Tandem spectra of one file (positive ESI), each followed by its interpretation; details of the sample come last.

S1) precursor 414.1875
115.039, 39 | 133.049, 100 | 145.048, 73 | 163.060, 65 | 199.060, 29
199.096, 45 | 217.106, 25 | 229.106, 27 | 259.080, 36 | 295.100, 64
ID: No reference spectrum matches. Formula candidates: C16H33NO9P+ (100% of fragment height). Observed at 23 s.

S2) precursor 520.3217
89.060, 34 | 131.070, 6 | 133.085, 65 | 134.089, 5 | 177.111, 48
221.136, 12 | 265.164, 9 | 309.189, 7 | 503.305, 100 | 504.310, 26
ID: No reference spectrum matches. Formula candidates: C29H46NO7+ (91% of fragment height). Fragments with one fitting formula: 89.060 C4H9O2+. Possible markers: 89.060 (polyethylene glycol unit). Observed at 24 s.

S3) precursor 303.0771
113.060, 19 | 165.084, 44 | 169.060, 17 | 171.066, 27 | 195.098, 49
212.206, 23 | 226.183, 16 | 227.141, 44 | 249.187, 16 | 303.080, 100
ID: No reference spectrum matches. Formula: undetermined. Observed at 40 s.

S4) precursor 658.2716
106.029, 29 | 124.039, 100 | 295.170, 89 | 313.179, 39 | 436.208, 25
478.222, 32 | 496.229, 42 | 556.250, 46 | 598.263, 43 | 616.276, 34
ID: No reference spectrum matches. Formula candidates: C30H44NO15+ (97% of fragment height). Observed at 54 s.

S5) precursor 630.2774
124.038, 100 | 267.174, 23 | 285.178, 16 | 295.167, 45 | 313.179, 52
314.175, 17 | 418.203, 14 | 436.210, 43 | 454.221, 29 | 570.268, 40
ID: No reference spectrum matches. Formula candidates: C29H44NO14+ (96% of fragment height). Observed at 56 s.

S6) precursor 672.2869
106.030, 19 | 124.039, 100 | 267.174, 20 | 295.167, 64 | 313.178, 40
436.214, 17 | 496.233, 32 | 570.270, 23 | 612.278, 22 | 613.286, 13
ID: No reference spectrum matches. Formula candidates: C31H46NO15+ (100% of fragment height). Observed at 74 s.

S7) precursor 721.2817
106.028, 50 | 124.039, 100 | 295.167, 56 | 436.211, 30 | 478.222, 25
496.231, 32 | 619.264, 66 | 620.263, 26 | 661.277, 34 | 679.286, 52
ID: Tentative composition C39H45O13+. This ion alone may not settle the call. Observed at 85 s.

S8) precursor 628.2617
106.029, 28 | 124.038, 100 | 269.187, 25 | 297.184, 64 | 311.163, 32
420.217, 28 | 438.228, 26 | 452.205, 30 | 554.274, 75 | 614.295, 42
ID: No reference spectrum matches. Formula candidates: C29H42NO14+ (94% of fragment height). Observed at 87 s.

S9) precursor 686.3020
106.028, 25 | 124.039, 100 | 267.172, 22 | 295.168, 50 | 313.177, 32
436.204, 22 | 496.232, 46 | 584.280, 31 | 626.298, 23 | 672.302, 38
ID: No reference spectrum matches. Formula candidates: C32H48NO15+ (100% of fragment height). Observed at 106 s.

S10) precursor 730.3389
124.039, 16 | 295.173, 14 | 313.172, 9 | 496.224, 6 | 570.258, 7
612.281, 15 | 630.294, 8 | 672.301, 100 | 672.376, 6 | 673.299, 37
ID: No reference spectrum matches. Formula candidates: C45H48NO8+ (89% of fragment height). Observed at 110 s.

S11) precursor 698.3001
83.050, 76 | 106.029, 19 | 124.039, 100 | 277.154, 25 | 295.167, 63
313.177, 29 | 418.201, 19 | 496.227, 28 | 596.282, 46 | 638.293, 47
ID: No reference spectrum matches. Formula candidates: C33H48NO15+ (97% of fragment height); C40H44NO10+ (97% of fragment height). Observed at 117 s.

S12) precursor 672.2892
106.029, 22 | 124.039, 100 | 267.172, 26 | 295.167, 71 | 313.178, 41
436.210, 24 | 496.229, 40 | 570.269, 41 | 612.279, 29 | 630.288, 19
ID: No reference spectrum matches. Formula candidates: C31H46NO15+ (100% of fragment height). Observed at 119 s.

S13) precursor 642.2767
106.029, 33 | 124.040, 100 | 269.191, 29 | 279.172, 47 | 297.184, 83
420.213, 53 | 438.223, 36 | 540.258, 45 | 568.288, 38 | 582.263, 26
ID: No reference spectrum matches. Formula candidates: C30H44NO14+ (96% of fragment height). Observed at 122 s.

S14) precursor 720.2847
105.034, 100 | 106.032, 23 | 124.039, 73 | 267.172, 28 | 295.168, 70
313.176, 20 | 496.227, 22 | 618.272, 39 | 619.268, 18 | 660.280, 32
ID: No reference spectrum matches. Formula candidates: C35H46NO15+ (95% of fragment height). Observed at 132 s.

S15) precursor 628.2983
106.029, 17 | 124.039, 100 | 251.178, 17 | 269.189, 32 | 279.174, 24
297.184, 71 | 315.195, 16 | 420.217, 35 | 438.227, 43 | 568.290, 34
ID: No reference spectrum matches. Formula candidates: C30H46NO13+ (100% of fragment height). Observed at 134 s.

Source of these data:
Source given for the study: eudicotyledons
Mass spectrometer: Maxis II q-TOF
Preparation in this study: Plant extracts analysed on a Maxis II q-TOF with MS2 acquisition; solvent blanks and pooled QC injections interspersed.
Sample metadata: material: stem
Title: Various plant parts
